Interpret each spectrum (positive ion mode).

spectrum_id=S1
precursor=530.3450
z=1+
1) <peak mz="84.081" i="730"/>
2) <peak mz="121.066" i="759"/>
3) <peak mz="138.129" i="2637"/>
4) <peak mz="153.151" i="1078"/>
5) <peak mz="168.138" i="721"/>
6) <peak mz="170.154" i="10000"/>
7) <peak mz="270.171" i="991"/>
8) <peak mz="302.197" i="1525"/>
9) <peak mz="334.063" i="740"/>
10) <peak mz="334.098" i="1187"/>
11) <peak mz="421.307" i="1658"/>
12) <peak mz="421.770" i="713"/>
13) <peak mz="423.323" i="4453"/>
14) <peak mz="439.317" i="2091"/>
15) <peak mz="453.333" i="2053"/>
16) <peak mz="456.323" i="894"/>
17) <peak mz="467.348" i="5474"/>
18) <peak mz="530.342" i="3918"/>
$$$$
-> Small ions: 138.129 C9H16N+, 121.066 C8H9O+, 84.081 C5H10N+. Formula candidates: C24H53NO9P+ 0.20. Retention time: 1.9 min.

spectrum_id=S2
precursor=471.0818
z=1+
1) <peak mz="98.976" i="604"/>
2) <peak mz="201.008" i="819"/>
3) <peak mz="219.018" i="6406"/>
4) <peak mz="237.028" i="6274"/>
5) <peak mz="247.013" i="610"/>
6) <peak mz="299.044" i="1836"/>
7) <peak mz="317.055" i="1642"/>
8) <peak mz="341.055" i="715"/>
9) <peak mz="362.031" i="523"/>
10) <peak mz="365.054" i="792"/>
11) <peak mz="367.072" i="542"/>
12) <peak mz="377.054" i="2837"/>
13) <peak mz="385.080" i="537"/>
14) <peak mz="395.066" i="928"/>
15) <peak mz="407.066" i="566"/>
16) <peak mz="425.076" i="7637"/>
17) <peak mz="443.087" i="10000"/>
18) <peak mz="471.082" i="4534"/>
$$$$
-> Neutral losses: CO to 443.087, CH2O2 to 425.076. Retention time: 3.6 min.

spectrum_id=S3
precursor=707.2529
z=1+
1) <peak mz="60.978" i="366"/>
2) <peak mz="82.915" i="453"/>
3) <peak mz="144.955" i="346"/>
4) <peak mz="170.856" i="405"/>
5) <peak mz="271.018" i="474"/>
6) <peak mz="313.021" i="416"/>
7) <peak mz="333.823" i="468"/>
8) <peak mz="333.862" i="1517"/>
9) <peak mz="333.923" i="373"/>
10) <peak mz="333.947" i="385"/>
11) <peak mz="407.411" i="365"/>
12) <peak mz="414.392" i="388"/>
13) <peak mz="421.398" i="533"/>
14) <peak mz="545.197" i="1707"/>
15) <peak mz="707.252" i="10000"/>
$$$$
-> Composition C32H44NaO16+; not identified further. This scan alone may not settle the call. Retention time: 3.9 min.

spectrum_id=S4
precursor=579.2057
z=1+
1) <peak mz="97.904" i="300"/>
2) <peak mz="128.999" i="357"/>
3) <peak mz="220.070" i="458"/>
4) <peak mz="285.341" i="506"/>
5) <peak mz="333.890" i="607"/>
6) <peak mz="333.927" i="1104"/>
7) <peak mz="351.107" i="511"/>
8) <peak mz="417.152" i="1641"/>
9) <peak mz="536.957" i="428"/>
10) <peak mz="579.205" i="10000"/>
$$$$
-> Composition C26H36NaO13+; not identified further. This scan alone may not settle the call. Retention time: 4.1 min.

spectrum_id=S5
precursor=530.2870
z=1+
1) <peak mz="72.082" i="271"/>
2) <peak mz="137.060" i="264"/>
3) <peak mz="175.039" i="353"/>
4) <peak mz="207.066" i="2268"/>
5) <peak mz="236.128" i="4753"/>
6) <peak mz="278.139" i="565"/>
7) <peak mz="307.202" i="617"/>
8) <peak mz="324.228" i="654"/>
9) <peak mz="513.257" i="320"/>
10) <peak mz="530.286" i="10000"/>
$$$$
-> Formula candidates: C28H40N3O7+ 0.52; C25H44N3O7S+ 0.28. Under C28H40N3O7+: fragment formulas: 324.228 C17H30N3O3+, 307.202 C17H27N2O3+, 278.139 C15H20NO4+, 236.128 C13H18NO3+, 207.066 C11H11O4+, 175.039 C10H7O3+, 137.060 C8H9O2+, 72.082 C4H10N+. Retention time: 4.3 min.

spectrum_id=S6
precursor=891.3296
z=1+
1) <peak mz="153.055" i="1710"/> C8H9O3+
2) <peak mz="167.070" i="4253"/> C9H11O3+
3) <peak mz="175.075" i="1339"/> C11H11O2+
4) <peak mz="179.070" i="573"/> C10H11O3+
5) <peak mz="187.076" i="598"/> C12H11O2+
6) <peak mz="191.070" i="789"/> C11H11O3+
7) <peak mz="199.076" i="474"/> C13H11O2+
8) <peak mz="307.098" i="1270"/> C19H15O4+
9) <peak mz="309.112" i="437"/> C19H17O4+
10) <peak mz="319.097" i="3105"/> C20H15O4+
11) <peak mz="320.105" i="442"/>
12) <peak mz="321.112" i="485"/> C20H17O4+
13) <peak mz="323.128" i="733"/> C20H19O4+
14) <peak mz="339.123" i="6001"/> C20H19O5+
15) <peak mz="341.139" i="878"/> C20H21O5+
16) <peak mz="351.123" i="10000"/> C21H19O5+
17) <peak mz="353.139" i="771"/> C21H21O5+
18) <peak mz="369.133" i="634"/> C21H21O6+
$$$$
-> Best ion formula, uncertain: C43H55O20+. Confidence 0.73. Retention time: 4.3 min.

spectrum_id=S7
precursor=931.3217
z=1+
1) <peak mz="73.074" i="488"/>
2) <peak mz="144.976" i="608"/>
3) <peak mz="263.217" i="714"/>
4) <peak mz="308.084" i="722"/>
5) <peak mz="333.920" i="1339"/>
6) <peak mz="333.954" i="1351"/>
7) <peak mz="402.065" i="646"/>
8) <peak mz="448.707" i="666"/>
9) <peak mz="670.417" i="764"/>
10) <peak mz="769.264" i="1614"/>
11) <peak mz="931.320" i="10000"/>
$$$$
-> Composition C43H56NaO21+; not identified further. This ion alone may not settle the call. Retention time: 4.3 min.

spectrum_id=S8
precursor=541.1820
1) <peak mz="85.029" i="1526"/> C4H5O2+
2) <peak mz="137.060" i="4597"/> C8H9O2+
3) <peak mz="151.076" i="1854"/> C9H11O2+
4) <peak mz="161.060" i="1844"/> C10H9O2+
5) <peak mz="175.076" i="1412"/> C11H11O2+
6) <peak mz="219.102" i="1805"/> C13H15O3+
7) <peak mz="220.105" i="1692"/>
8) <peak mz="287.128" i="1566"/> C17H19O4+
9) <peak mz="288.132" i="2522"/>
10) <peak mz="291.102" i="1726"/> C19H15O3+
11) <peak mz="311.128" i="3752"/> C19H19O4+
12) <peak mz="314.147" i="3191"/>
13) <peak mz="323.128" i="2583"/> C20H19O4+
14) <peak mz="331.154" i="4160"/> C19H23O5+
15) <peak mz="332.158" i="10000"/> C26H20+•
16) <peak mz="387.112" i="1649"/>
17) <peak mz="417.123" i="2605"/>
18) <peak mz="531.155" i="2269"/>
$$$$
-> Best ion formula, uncertain: C30H30NaO8+. This ion alone may not settle the call. Confidence 0.51. Retention time: 4.4 min.

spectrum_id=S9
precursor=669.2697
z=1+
1) <peak mz="137.060" i="10000"/> C8H9O2+
2) <peak mz="151.076" i="1052"/> C9H11O2+
3) <peak mz="161.060" i="425"/> C10H9O2+
4) <peak mz="163.075" i="884"/> C10H11O2+
5) <peak mz="213.091" i="622"/> C14H13O2+
6) <peak mz="285.112" i="1836"/> C17H17O4+
7) <peak mz="297.113" i="501"/> C18H17O4+
8) <peak mz="317.118" i="442"/> C21H17O3+
9) <peak mz="323.129" i="767"/> C20H19O4+
10) <peak mz="335.128" i="451"/> C21H19O4+
11) <peak mz="339.158" i="417"/>
12) <peak mz="349.145" i="953"/> C22H21O4+
13) <peak mz="353.138" i="433"/> C21H21O5+
14) <peak mz="367.155" i="794"/> C22H23O5+
15) <peak mz="379.155" i="756"/> C23H23O5+
16) <peak mz="397.167" i="638"/> C23H25O6+
17) <peak mz="515.209" i="450"/> C31H31O7+ (loss of C8H10O3)
18) <peak mz="651.265" i="635"/>
$$$$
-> Best ion formula, uncertain: C39H41O10+. Confidence 0.78. Retention time: 4.4 min.

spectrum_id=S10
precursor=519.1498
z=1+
1) <peak mz="85.029" i="2065"/> C4H5O2+
2) <peak mz="97.029" i="735"/> C5H5O2+
3) <peak mz="127.039" i="785"/> C6H7O3+
4) <peak mz="131.049" i="1632"/> C9H7O+
5) <peak mz="137.060" i="842"/> C8H9O2+
6) <peak mz="149.060" i="1454"/> C9H9O2+
7) <peak mz="161.060" i="2367"/> C10H9O2+
8) <peak mz="163.075" i="1395"/> C10H11O2+
9) <peak mz="177.055" i="10000"/> C10H9O3+
10) <peak mz="215.070" i="751"/> C13H11O3+
11) <peak mz="299.063" i="1103"/> C9H15O11+
12) <peak mz="307.060" i="1157"/> C16H12NaO5+
13) <peak mz="307.097" i="1036"/>
14) <peak mz="327.123" i="741"/> C19H19O5+ (loss of C4H9NaO7)
15) <peak mz="333.931" i="878"/>
16) <peak mz="339.086" i="2239"/> C17H16NaO6+ (loss of C6H12O6)
17) <peak mz="339.124" i="984"/> C20H19O5+ (loss of C3H9NaO7)
18) <peak mz="357.097" i="3948"/> C19H17O7+ (loss of C4H11NaO5)
$$$$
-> Best ion formula, uncertain: C23H28NaO12+. Confidence 0.51. Retention time: 4.4 min.

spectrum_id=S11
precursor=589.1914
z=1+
1) <peak mz="85.029" i="520"/> C4H5O2+
2) <peak mz="109.029" i="451"/> C6H5O2+
3) <peak mz="127.039" i="842"/> C6H7O3+
4) <peak mz="137.060" i="4216"/> C8H9O2+
5) <peak mz="161.060" i="656"/> C10H9O2+
6) <peak mz="163.075" i="963"/> C10H11O2+
7) <peak mz="175.076" i="4453"/> C11H11O2+
8) <peak mz="199.077" i="598"/>
9) <peak mz="217.047" i="1328"/> C10H10NaO4+
10) <peak mz="263.107" i="572"/> C18H15O2+
11) <peak mz="266.090" i="454"/>
12) <peak mz="291.101" i="1385"/>
13) <peak mz="301.910" i="414"/>
14) <peak mz="323.128" i="2277"/> C20H19O4+
15) <peak mz="351.107" i="427"/>
16) <peak mz="395.130" i="965"/> C17H24NaO9+ (loss of C10H10O4)
17) <peak mz="427.137" i="2478"/> C21H24NaO8+ (loss of C6H10O5)
18) <peak mz="589.189" i="10000"/> C27H34NaO13+ precursor
$$$$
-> Likely formula C27H34O13 ([M+Na]+, ion C27H34NaO13+). This scan alone may not settle the call. Confidence 0.89. Retention time: 4.5 min.

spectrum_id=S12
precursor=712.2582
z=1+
1) <peak mz="93.997" i="367"/>
2) <peak mz="154.108" i="338"/>
3) <peak mz="220.071" i="587"/> C10H13NaO4+•
4) <peak mz="333.920" i="613"/>
5) <peak mz="333.954" i="698"/>
6) <peak mz="335.111" i="568"/> C15H20NaO7+
7) <peak mz="351.105" i="4409"/> C15H20NaO8+
8) <peak mz="352.116" i="2051"/> C18H19NNaO5+
9) <peak mz="440.274" i="357"/>
10) <peak mz="498.178" i="728"/> C26H28NO9+
11) <peak mz="550.206" i="1245"/> C28H33NNaO9+ (loss of C6H10O5)
12) <peak mz="588.795" i="370"/>
13) <peak mz="712.258" i="10000"/> C34H43NNaO14+ precursor
$$$$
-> Likely formula C34H43NO14 ([M+Na]+, ion C34H43NNaO14+). This scan alone may not settle the call. Confidence 0.84. Retention time: 4.7 min.

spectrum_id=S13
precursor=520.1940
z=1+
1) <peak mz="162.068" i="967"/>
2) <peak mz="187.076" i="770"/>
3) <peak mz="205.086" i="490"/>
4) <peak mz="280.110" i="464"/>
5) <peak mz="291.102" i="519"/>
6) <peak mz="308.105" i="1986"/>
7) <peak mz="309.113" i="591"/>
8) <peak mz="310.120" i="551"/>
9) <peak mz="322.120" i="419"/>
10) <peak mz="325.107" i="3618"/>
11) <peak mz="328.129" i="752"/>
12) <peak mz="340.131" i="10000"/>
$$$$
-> Neutral losses: C6H12O6 to 340.131. Formula candidates: C22H35NO11P+ 0.22; C27H31NNaO8+ 0.12. Retention time: 4.7 min.

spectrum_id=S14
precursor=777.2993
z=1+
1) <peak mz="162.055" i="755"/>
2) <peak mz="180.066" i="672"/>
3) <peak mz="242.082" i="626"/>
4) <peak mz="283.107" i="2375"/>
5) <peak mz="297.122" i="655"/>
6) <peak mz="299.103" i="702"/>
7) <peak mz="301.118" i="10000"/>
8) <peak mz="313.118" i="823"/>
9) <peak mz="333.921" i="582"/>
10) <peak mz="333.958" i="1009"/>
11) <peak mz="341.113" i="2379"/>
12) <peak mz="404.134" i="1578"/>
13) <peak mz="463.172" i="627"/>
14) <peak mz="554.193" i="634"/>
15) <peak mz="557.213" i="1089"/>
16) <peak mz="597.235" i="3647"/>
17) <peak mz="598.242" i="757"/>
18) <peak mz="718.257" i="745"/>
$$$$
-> Best ion formula, uncertain: C38H49O17+. This ion alone may not settle the call. Much of the strong signal is not assigned to this ion. Retention time: 4.7 min.

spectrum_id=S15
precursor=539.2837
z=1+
1) <peak mz="52.959" i="127"/>
2) <peak mz="56.047" i="133"/>
3) <peak mz="62.998" i="138"/>
4) <peak mz="71.081" i="146"/>
5) <peak mz="78.905" i="175"/>
6) <peak mz="111.118" i="189"/> C8H15+
7) <peak mz="201.247" i="155"/>
8) <peak mz="255.133" i="187"/>
9) <peak mz="312.968" i="187"/>
10) <peak mz="313.192" i="190"/>
11) <peak mz="379.884" i="180"/>
12) <peak mz="399.199" i="1835"/> C18H32NaO8+ (loss of C8H12O2)
13) <peak mz="463.232" i="307"/>
14) <peak mz="477.281" i="390"/> C25H42NaO7+ (loss of CH2O3)
15) <peak mz="481.100" i="191"/>
16) <peak mz="521.272" i="1196"/> C26H42NaO9+ (loss of H2O)
17) <peak mz="539.284" i="10000"/> C26H44NaO10+ precursor
$$$$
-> Best ion formula, uncertain: C26H44NaO10+. This scan alone may not settle the call. Confidence 0.66. Retention time: 4.8 min.

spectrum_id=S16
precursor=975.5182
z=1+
1) <peak mz="85.029" i="6167"/> C4H5O2+
2) <peak mz="97.029" i="1279"/> C5H5O2+
3) <peak mz="125.096" i="2213"/> C8H13O+
4) <peak mz="127.039" i="3572"/> C6H7O3+
5) <peak mz="145.050" i="8672"/> C6H9O4+
6) <peak mz="163.060" i="3308"/> C6H11O5+
7) <peak mz="187.148" i="1346"/> C14H19+
8) <peak mz="189.164" i="1104"/> C14H21+
9) <peak mz="201.164" i="1636"/> C15H21+
10) <peak mz="213.164" i="986"/> C16H21+
11) <peak mz="219.174" i="1020"/> C15H23O+
12) <peak mz="325.113" i="1470"/> C12H21O10+
13) <peak mz="333.972" i="1181"/>
14) <peak mz="341.249" i="769"/> C23H33O2+
15) <peak mz="389.321" i="878"/> C29H41+
16) <peak mz="407.331" i="4609"/> C29H43O+
17) <peak mz="435.328" i="2898"/> C30H43O2+
18) <peak mz="453.337" i="10000"/> C30H45O3+
$$$$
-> Likely formula C48H78O20 ([M+H]+, ion C48H79O20+). Confidence 0.88. Retention time: 4.8 min.

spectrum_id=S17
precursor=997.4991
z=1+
1) <peak mz="82.922" i="706"/>
2) <peak mz="182.954" i="571"/> C4NaO7+
3) <peak mz="333.946" i="918"/>
4) <peak mz="333.982" i="1306"/> C10H6O13+•
5) <peak mz="385.269" i="633"/>
6) <peak mz="509.150" i="5054"/>
7) <peak mz="590.714" i="591"/>
8) <peak mz="753.418" i="661"/> C41H62NaO11+
9) <peak mz="997.496" i="10000"/> C48H78NaO20+ precursor
$$$$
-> Best ion formula, uncertain: C48H78NaO20+. Confidence 0.84. Retention time: 4.9 min.
Chance of each structure for C48H78O20 [M+Na]+: 0.12 CC1CCC2(C(=O)OC3OC(COC4OC(CO)C(OC5OC(CO)C(O)C(O)C5O)C(O)C4O)C(O)C(O)C3O)CCC3(C)C(=CCC4C5(C)CC(O)C(O)C(C)(CO)C5CCC43C)C2C1C; 0.88 not listed

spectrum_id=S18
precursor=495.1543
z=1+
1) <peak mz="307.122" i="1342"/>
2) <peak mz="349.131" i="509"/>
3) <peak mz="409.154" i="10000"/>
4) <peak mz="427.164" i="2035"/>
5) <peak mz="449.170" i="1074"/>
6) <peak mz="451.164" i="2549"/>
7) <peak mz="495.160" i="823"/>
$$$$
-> Neutral losses: CO2 to 451.164, C3H2O3 to 409.154. Formula candidates: C29H23N2O6+ 0.13. Retention time: 5.0 min.

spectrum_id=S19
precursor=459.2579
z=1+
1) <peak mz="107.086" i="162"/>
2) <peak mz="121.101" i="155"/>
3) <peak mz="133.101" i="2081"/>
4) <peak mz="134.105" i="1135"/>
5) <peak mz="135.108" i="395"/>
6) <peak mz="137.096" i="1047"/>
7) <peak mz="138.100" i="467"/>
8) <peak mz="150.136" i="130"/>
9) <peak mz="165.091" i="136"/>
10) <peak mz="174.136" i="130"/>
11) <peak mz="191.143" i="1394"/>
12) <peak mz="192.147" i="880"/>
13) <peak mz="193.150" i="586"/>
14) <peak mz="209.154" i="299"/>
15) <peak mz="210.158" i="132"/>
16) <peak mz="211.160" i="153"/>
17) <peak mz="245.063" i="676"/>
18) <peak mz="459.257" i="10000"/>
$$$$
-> Small ions: 133.101 C10H13+, 121.101 C9H13+, 107.086 C8H11+. Retention time: 5.0 min.

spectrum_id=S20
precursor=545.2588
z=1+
1) <peak mz="67.880" i="184"/>
2) <peak mz="94.105" i="208"/>
3) <peak mz="145.035" i="201"/>
4) <peak mz="152.814" i="214"/>
5) <peak mz="187.920" i="238"/>
6) <peak mz="271.090" i="278"/>
7) <peak mz="289.053" i="471"/> C9H14NaO9+
8) <peak mz="297.203" i="557"/>
9) <peak mz="333.978" i="755"/>
10) <peak mz="334.021" i="487"/>
11) <peak mz="334.054" i="236"/>
12) <peak mz="441.244" i="503"/>
13) <peak mz="459.258" i="1043"/> C21H40NaO9+ (loss of C3H2O3)
14) <peak mz="483.259" i="1416"/> C23H40NaO9+ (loss of CH2O3)
15) <peak mz="501.267" i="4106"/> C23H42NaO10+ (loss of CO2)
16) <peak mz="527.247" i="1825"/> C24H40NaO11+ (loss of H2O)
17) <peak mz="545.257" i="10000"/> C24H42NaO12+ precursor
$$$$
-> Best ion formula, uncertain: C24H42NaO12+. This ion alone may not settle the call. Confidence 0.53. Retention time: 5.2 min.

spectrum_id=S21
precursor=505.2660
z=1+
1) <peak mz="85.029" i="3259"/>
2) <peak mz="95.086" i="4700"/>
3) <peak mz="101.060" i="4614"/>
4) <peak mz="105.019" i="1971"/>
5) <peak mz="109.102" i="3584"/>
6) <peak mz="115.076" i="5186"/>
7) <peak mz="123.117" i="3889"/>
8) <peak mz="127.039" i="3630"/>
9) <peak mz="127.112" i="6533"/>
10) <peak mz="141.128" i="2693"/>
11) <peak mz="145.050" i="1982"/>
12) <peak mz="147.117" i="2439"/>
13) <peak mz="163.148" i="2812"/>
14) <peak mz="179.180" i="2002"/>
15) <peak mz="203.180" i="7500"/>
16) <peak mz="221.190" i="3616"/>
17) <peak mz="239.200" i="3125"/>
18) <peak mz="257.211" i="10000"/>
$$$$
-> Small ions: 163.148 C12H19+, 147.117 C11H15+, 141.128 C9H17O+, 127.112 C8H15O+, 127.039 C6H7O3+, 123.117 C9H15+, 115.076 C6H11O2+, 109.102 C8H13+, 105.019 C3H5O4+, 101.060 C5H9O2+, 95.086 C7H11+, 85.029 C4H5O2+. Formula candidates: C24H41O11+ 0.41. Retention time: 5.2 min.

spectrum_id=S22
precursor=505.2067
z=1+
1) <peak mz="85.029" i="303"/> C4H5O2+
2) <peak mz="95.086" i="344"/> C7H11+
3) <peak mz="101.060" i="353"/> C5H9O2+
4) <peak mz="109.102" i="351"/> C8H13+
5) <peak mz="115.076" i="839"/> C6H11O2+
6) <peak mz="123.117" i="269"/> C9H15+
7) <peak mz="127.039" i="275"/> C6H7O3+
8) <peak mz="127.112" i="554"/> C8H15O+
9) <peak mz="203.180" i="535"/> C15H23+
10) <peak mz="221.190" i="263"/> C15H25O+
11) <peak mz="239.201" i="292"/> C15H27O2+
12) <peak mz="257.152" i="335"/> C15H22NaO2+
13) <peak mz="257.210" i="728"/> C15H29O3+
14) <peak mz="334.047" i="329"/>
15) <peak mz="419.204" i="1065"/> C21H32NaO7+ (loss of C3H2O3)
16) <peak mz="443.205" i="292"/> C23H32NaO7+ (loss of CH2O3)
17) <peak mz="461.215" i="5371"/> C23H34NaO8+ (loss of CO2)
18) <peak mz="505.205" i="10000"/> C24H34NaO10+ precursor
$$$$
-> Likely formula C24H34O10 ([M+Na]+, ion C24H34NaO10+). This scan alone may not settle the call. Confidence 0.83. Retention time: 5.4 min.

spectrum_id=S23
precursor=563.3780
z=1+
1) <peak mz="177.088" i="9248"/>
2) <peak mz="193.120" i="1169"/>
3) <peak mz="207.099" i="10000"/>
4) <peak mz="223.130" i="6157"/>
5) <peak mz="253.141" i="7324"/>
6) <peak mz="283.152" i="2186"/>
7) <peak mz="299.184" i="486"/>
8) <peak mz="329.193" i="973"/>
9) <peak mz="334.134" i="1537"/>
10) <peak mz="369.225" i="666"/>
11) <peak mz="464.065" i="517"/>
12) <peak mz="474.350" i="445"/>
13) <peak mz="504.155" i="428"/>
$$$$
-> Not annotated. Retention time: 6.1 min.

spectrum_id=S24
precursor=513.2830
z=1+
1) <peak mz="127.906" i="159"/>
2) <peak mz="146.047" i="191"/>
3) <peak mz="146.061" i="167"/>
4) <peak mz="163.073" i="205"/> C8H12NaO2+
5) <peak mz="177.088" i="1107"/> C9H14NaO2+
6) <peak mz="193.119" i="521"/> C10H18NaO2+
7) <peak mz="209.116" i="266"/> C10H18NaO3+
8) <peak mz="237.112" i="415"/> C13H17O4+
9) <peak mz="281.173" i="190"/> C14H26NaO4+
10) <peak mz="337.235" i="323"/> C18H34NaO4+ (loss of C10H8O3)
11) <peak mz="419.489" i="182"/>
12) <peak mz="513.282" i="10000"/> C28H42NaO7+ precursor
$$$$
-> [M+Na]+ of C28H42O7, probably CCCCOCCOCC(O)COc1ccc(C(C)(C)c2ccc(OCC(O)COC)cc2)cc1. Likely class: Benzene and substituted derivatives. This ion alone may not settle the call. Confidence 0.70. Retention time: 7.9 min.

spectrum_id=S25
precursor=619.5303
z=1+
1) <peak mz="57.071" i="1897"/> C4H9+
2) <peak mz="67.055" i="1978"/> C5H7+
3) <peak mz="69.071" i="2744"/> C5H9+
4) <peak mz="81.071" i="3267"/> C6H9+
5) <peak mz="83.086" i="2607"/> C6H11+
6) <peak mz="95.086" i="4480"/> C7H11+
7) <peak mz="97.102" i="2585"/> C7H13+
8) <peak mz="109.102" i="3474"/> C8H13+
9) <peak mz="121.102" i="2032"/> C9H13+
10) <peak mz="135.117" i="1500"/> C10H15+
11) <peak mz="335.259" i="1561"/> C21H35O3+
12) <peak mz="337.272" i="1899"/>
13) <peak mz="339.289" i="1649"/> C21H39O3+
14) <peak mz="341.305" i="1731"/> C21H41O3+
15) <peak mz="527.482" i="5283"/> C36H63O2+ (loss of C3H8O3)
16) <peak mz="545.493" i="3643"/> C36H65O3+ (loss of C3H6O2)
17) <peak mz="601.520" i="6240"/> C39H69O4+ (loss of H2O)
18) <peak mz="619.531" i="10000"/> C39H71O5+ precursor
$$$$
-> Best ion formula, uncertain: C39H71O5+. Retention time: 7.9 min.

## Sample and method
Sample origin: Nicotiana tabacum
Mass spectrometer: Orbitrap Fusion
Run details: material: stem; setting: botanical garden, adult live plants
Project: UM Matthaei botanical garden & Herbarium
Tags: Plant peptides
Accession: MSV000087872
